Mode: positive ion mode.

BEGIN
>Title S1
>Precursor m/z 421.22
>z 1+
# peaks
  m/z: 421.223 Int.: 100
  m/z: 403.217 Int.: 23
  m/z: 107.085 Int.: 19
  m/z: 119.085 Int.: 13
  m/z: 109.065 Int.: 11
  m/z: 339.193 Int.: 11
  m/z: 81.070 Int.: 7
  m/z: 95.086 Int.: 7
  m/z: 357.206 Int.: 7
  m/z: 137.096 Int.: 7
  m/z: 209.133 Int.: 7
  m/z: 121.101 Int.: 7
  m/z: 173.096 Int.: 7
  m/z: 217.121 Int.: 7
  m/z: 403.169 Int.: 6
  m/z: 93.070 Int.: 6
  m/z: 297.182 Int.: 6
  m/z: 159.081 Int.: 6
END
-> Fragments with one fitting formula: 137.096 C9H13O+, 121.101 C9H13+, 119.085 C9H11+, 109.065 C7H9O+, 107.085 C8H11+, 95.086 C7H11+, 93.070 C7H9+, 81.070 C6H9+. It comes off at 7.4 min.

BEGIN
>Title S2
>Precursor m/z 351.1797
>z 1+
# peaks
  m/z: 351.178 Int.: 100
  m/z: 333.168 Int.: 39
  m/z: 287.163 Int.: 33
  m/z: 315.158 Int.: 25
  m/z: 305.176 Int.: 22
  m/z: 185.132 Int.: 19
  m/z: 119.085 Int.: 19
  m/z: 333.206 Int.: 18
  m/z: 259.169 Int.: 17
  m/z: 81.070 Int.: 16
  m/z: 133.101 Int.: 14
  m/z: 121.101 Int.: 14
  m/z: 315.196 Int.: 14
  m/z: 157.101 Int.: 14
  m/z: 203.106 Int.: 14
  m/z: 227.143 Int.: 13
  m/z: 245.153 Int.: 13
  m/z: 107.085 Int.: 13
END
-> Fragments with one fitting formula: 157.101 C12H13+, 133.101 C10H13+, 121.101 C9H13+, 119.085 C9H11+, 107.085 C8H11+, 81.070 C6H9+. It comes off at 7.5 min.

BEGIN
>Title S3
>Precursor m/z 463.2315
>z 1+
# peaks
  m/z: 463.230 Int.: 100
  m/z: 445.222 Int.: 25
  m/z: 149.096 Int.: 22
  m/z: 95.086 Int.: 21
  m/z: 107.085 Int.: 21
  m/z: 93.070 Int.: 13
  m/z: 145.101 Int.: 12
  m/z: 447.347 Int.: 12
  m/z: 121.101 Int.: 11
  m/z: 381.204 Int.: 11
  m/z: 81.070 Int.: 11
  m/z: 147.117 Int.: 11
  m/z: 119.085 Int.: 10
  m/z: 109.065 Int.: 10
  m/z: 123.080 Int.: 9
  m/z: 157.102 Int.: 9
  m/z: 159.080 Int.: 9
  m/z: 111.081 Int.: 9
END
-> Fragments with one fitting formula: 157.102 C12H13+, 149.096 C10H13O+, 147.117 C11H15+, 145.101 C11H13+, 123.080 C8H11O+, 121.101 C9H13+, 119.085 C9H11+, 111.081 C7H11O+, 109.065 C7H9O+, 107.085 C8H11+, 95.086 C7H11+, 93.070 C7H9+, 81.070 C6H9+. It comes off at 7.6 min.

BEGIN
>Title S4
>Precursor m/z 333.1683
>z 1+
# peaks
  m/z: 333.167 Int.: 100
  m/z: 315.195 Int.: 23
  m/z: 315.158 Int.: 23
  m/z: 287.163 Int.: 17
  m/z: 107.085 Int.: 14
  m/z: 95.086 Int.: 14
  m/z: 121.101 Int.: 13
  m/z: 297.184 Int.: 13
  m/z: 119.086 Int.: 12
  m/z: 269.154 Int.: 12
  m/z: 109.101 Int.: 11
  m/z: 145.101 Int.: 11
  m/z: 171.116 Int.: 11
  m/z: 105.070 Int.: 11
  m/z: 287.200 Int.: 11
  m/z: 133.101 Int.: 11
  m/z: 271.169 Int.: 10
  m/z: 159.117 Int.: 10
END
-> Fragments with one fitting formula: 171.116 C13H15+, 159.117 C12H15+, 145.101 C11H13+, 133.101 C10H13+, 121.101 C9H13+, 119.086 C9H11+, 109.101 C8H13+, 107.085 C8H11+, 105.070 C8H9+, 95.086 C7H11+. It comes off at 7.6 min.

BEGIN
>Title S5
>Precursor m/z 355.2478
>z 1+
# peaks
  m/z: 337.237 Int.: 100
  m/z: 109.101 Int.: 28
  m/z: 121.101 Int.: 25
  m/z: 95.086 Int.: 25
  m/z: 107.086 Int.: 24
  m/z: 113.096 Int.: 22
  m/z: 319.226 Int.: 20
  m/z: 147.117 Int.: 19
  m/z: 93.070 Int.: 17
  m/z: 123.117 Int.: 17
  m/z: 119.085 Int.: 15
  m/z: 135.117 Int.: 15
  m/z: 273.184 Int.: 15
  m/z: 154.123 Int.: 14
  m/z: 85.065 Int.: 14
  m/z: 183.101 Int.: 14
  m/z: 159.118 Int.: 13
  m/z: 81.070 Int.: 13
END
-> Fragments with one fitting formula: 154.123 C9H16NO+, 147.117 C11H15+, 135.117 C10H15+, 123.117 C9H15+, 121.101 C9H13+, 119.085 C9H11+, 113.096 C7H13O+, 109.101 C8H13+, 107.086 C8H11+, 95.086 C7H11+, 93.070 C7H9+, 85.065 C5H9O+, 81.070 C6H9+. It comes off at 7.7 min.

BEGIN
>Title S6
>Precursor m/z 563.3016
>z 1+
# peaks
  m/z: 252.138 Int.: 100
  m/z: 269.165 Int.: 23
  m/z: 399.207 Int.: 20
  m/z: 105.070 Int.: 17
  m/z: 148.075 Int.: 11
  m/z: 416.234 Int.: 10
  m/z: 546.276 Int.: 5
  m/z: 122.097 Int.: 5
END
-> Fragments with one fitting formula: 105.070 C8H9+. It comes off at 7.7 min.

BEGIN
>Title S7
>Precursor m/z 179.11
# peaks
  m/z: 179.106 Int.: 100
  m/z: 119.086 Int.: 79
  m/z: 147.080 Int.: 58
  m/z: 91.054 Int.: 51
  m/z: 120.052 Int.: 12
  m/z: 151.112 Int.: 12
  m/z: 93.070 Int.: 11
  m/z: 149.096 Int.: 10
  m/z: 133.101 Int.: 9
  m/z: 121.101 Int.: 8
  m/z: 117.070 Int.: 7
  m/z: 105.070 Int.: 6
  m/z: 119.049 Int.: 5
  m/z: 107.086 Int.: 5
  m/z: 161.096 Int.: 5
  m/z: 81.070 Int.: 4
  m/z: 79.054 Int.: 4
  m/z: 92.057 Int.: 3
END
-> Not annotated. It comes off at 7.7 min.

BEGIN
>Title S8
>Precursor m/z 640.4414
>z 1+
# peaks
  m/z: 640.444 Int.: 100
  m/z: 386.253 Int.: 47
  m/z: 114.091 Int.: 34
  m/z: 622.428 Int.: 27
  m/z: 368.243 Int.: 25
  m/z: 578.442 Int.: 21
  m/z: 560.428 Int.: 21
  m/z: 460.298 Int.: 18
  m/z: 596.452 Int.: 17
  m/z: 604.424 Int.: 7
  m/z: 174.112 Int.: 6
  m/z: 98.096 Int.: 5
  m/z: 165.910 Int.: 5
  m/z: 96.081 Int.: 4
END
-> Fragments with one fitting formula: 174.112 C8H16NO3+, 114.091 C6H12NO+, 96.081 C6H10N+. It comes off at 7.7 min.

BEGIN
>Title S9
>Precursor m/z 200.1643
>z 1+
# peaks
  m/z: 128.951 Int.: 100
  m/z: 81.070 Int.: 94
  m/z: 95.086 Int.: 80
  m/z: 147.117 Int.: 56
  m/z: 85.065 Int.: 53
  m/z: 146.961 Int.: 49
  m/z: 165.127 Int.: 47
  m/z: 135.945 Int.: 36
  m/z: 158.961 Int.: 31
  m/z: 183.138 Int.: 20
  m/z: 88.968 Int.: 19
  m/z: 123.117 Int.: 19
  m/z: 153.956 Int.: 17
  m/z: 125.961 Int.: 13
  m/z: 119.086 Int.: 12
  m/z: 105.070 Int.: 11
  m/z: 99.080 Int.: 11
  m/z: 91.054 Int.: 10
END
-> Fragments with one fitting formula: 123.117 C9H15+, 99.080 C6H11O+, 95.086 C7H11+, 85.065 C5H9O+, 81.070 C6H9+. It comes off at 7.7 min.

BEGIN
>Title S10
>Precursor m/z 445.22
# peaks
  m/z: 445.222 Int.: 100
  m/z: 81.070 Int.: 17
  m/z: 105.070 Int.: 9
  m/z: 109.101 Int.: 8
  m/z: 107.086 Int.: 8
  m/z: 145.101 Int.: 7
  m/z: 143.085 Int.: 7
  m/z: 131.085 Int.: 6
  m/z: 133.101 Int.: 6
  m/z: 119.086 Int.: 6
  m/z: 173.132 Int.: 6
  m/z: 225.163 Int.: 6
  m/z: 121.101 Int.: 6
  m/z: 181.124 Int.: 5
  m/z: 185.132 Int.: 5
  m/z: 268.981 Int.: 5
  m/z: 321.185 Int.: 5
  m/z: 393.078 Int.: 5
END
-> Fragments with one fitting formula: 173.132 C13H17+, 145.101 C11H13+, 143.085 C11H11+, 133.101 C10H13+, 131.085 C10H11+, 121.101 C9H13+, 119.086 C9H11+, 109.101 C8H13+, 107.086 C8H11+, 105.070 C8H9+, 81.070 C6H9+. It comes off at 7.8 min.

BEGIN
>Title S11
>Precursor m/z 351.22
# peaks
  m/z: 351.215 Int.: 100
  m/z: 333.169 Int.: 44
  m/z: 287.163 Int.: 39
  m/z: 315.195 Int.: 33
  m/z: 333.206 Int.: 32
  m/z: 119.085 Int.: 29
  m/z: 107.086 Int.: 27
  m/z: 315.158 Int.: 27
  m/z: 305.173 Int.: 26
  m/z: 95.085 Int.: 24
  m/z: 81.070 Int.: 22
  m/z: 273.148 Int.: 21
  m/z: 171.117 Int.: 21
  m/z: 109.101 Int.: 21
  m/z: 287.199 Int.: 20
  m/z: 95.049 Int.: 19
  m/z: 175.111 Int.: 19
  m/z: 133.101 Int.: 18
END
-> Fragments with one fitting formula: 171.117 C13H15+, 133.101 C10H13+, 119.085 C9H11+, 109.101 C8H13+, 107.086 C8H11+, 95.085 C7H11+, 95.049 C6H7O+, 81.070 C6H9+. It comes off at 7.8 min.

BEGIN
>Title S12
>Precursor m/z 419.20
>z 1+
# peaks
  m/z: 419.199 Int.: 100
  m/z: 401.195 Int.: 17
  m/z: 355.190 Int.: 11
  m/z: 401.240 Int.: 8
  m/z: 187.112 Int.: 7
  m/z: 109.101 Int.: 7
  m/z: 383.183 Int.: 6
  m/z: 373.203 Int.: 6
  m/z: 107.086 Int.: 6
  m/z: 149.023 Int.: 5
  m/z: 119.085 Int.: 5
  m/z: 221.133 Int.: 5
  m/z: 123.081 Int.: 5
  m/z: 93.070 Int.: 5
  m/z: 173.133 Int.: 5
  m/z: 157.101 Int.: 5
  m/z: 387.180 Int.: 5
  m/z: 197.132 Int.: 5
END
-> Fragments with one fitting formula: 173.133 C13H17+, 157.101 C12H13+, 123.081 C8H11O+, 119.085 C9H11+, 109.101 C8H13+, 107.086 C8H11+, 93.070 C7H9+. It comes off at 7.8 min.

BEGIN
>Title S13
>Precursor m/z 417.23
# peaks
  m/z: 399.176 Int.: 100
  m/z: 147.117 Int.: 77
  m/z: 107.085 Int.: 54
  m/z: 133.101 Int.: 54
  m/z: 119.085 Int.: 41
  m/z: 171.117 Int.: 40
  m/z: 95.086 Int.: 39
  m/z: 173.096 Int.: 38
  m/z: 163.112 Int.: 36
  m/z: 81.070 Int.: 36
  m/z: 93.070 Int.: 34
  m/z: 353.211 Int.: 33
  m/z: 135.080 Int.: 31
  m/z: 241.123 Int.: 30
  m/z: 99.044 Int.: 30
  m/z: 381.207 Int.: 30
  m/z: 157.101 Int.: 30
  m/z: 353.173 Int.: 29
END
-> Fragments with one fitting formula: 171.117 C13H15+, 163.112 C11H15O+, 157.101 C12H13+, 147.117 C11H15+, 135.080 C9H11O+, 133.101 C10H13+, 119.085 C9H11+, 107.085 C8H11+, 99.044 C5H7O2+, 95.086 C7H11+, 93.070 C7H9+, 81.070 C6H9+. It comes off at 7.9 min.

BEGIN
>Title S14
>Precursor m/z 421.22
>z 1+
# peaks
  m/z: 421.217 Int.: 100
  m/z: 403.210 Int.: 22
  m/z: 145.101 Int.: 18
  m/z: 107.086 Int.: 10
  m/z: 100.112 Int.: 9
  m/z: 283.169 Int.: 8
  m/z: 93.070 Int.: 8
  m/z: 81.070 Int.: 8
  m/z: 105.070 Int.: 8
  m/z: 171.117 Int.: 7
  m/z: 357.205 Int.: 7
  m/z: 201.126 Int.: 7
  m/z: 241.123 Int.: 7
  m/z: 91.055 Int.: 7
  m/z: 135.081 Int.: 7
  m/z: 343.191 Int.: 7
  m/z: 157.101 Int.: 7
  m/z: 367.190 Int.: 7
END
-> Fragments with one fitting formula: 171.117 C13H15+, 157.101 C12H13+, 145.101 C11H13+, 135.081 C9H11O+, 107.086 C8H11+, 105.070 C8H9+, 100.112 C6H14N+, 93.070 C7H9+, 91.055 C7H7+, 81.070 C6H9+. Possible markers: 91.055 (benzyl or tropylium). It comes off at 8.0 min.

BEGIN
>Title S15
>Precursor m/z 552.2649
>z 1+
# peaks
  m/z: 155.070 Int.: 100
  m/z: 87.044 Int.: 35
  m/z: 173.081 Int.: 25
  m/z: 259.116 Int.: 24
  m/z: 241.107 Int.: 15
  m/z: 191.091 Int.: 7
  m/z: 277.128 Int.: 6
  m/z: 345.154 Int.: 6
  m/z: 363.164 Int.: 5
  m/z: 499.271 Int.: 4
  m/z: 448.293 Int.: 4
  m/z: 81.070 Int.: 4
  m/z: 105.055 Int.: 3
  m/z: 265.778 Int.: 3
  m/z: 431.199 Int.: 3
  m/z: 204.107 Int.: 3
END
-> Fragments with one fitting formula: 173.081 C8H13O4+, 155.070 C8H11O3+, 87.044 C4H7O2+. It comes off at 8.1 min.

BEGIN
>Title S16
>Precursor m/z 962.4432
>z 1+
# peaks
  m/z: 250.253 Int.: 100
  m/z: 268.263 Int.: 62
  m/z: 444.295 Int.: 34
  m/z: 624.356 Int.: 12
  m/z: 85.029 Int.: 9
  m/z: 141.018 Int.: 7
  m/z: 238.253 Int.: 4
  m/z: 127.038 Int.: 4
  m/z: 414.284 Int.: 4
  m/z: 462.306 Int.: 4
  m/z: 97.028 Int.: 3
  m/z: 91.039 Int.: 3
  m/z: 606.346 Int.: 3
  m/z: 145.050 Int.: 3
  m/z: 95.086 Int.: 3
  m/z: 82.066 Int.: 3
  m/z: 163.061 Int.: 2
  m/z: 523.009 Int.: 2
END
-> Fragments with one fitting formula: 141.018 C6H5O4+, 85.029 C4H5O2+. It comes off at 8.2 min.

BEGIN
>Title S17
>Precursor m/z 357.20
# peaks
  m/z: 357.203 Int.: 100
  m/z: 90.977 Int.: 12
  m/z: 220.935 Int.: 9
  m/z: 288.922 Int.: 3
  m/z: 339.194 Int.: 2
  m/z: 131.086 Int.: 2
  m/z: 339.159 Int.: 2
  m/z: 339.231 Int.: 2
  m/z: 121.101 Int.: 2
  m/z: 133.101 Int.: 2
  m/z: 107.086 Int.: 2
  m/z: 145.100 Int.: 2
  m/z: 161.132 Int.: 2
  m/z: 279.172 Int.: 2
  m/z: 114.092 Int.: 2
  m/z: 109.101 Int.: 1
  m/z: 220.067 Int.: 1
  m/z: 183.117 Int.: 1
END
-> Fragments with one fitting formula: 161.132 C12H17+, 133.101 C10H13+, 131.086 C10H11+, 121.101 C9H13+, 114.092 C6H12NO+, 109.101 C8H13+, 107.086 C8H11+. It comes off at 8.2 min.

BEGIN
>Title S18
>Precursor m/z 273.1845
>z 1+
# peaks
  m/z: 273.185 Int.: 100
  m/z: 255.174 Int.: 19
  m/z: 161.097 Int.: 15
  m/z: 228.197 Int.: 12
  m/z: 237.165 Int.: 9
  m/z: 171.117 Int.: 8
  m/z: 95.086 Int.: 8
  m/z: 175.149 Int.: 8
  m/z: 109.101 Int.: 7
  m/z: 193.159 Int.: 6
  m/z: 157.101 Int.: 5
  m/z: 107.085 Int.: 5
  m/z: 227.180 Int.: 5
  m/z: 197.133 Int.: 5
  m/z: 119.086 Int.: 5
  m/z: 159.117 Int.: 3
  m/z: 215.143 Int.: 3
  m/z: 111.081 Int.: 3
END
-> Fragments with one fitting formula: 171.117 C13H15+, 159.117 C12H15+, 157.101 C12H13+, 119.086 C9H11+, 111.081 C7H11O+, 109.101 C8H13+, 107.085 C8H11+, 95.086 C7H11+. It comes off at 8.3 min.

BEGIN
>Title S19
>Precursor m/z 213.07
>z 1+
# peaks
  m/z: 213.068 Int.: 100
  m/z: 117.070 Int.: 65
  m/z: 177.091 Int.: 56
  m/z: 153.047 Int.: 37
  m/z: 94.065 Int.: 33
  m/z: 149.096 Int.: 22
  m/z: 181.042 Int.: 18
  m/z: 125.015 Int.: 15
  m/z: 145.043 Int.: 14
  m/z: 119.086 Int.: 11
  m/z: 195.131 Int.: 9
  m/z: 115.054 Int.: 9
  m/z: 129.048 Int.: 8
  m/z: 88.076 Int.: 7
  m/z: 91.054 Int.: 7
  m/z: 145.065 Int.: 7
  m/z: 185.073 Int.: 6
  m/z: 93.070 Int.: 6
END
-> Fragments with one fitting formula: 119.086 C9H11+, 117.070 C9H9+, 94.065 C6H8N+, 93.070 C7H9+, 91.054 C7H7+, 88.076 C4H10NO+. It comes off at 8.3 min.

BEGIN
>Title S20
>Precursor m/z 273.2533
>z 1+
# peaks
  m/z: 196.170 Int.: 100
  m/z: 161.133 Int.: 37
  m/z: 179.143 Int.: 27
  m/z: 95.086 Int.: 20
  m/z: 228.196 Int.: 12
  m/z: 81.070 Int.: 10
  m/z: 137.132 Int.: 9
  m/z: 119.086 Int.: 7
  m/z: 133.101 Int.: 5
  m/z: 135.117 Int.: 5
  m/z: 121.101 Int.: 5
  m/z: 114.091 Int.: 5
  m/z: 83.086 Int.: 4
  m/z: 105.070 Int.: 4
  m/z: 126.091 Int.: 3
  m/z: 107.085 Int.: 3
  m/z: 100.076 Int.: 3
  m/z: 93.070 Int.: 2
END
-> Fragments with one fitting formula: 137.132 C10H17+. It comes off at 8.4 min.

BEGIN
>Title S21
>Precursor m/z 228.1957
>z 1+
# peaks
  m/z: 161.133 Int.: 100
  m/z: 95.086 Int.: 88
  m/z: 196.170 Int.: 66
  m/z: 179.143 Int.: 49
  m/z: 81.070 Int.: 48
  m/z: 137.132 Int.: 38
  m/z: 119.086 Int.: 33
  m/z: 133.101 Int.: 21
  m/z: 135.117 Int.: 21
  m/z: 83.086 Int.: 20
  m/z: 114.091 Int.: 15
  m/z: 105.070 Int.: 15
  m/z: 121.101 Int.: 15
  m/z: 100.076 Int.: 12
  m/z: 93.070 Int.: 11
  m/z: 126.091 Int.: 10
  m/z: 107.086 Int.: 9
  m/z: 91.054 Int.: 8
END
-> Fragments with one fitting formula: 137.132 C10H17+, 126.091 C7H12NO+, 114.091 C6H12NO+, 100.076 C5H10NO+, 95.086 C7H11+, 83.086 C6H11+, 81.070 C6H9+. It comes off at 8.5 min.

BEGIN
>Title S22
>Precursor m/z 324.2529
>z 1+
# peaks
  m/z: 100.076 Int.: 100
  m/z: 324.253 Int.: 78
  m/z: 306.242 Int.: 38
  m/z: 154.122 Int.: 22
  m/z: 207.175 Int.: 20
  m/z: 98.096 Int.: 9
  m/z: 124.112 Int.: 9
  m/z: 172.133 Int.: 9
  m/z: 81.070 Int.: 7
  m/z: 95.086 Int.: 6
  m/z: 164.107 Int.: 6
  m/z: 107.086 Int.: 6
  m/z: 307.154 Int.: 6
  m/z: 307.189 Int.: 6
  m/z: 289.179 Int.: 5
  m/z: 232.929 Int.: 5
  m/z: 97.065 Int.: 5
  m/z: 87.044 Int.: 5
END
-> Fragments with one fitting formula: 172.133 C9H18NO2+, 164.107 C10H14NO+, 154.122 C9H16NO+, 124.112 C8H14N+, 107.086 C8H11+, 100.076 C5H10NO+, 98.096 C6H12N+, 95.086 C7H11+, 81.070 C6H9+. It comes off at 8.5 min.

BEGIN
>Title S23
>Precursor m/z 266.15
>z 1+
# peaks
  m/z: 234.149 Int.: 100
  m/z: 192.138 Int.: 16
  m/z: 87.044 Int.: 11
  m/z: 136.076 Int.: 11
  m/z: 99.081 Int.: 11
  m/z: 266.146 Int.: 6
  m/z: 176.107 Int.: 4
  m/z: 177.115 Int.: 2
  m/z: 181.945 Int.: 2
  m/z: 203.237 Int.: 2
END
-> Fragments with one fitting formula: 136.076 C8H10NO+, 99.081 C6H11O+, 87.044 C4H7O2+. It comes off at 8.5 min.

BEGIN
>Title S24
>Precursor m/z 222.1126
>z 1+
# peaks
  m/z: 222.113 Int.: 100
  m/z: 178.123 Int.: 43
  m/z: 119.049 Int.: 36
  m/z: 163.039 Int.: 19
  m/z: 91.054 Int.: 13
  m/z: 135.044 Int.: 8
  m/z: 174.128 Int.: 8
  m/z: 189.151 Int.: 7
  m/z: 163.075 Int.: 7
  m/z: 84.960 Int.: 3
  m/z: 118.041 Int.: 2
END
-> Fragments with one fitting formula: 174.128 C12H16N+, 91.054 C7H7+. Possible markers: 91.054 (benzyl or tropylium). It comes off at 8.5 min.

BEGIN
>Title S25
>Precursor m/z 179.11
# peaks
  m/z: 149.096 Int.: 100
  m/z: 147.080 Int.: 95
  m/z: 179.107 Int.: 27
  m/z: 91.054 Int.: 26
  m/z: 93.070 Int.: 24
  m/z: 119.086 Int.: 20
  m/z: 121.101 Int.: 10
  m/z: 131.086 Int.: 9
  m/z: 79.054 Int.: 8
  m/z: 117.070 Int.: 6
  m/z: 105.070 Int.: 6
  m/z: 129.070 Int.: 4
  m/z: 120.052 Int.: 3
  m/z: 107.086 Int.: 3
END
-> No annotation. It comes off at 8.7 min.

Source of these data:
Source given for the study: environmental samples
Acquired on: Q Exactive
Study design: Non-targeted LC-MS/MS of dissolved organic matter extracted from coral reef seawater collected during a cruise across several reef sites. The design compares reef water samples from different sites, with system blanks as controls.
Sample metadata: material: coral reef seawater dissolved organic matter; extract: PPL solid phase extraction; setting: coral reef
Study: Coral Reef DOM - HRAMP
Repository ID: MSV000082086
